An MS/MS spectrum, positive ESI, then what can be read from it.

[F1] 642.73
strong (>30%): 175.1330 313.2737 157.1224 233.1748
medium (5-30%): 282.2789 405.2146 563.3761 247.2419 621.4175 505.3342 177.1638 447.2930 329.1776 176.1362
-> No confident match or formula. Eluted at 39.1 min.

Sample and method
Organism: Entotheonella (enriched from Theonella swinhoei)
MS platform: Q Exactive
Study: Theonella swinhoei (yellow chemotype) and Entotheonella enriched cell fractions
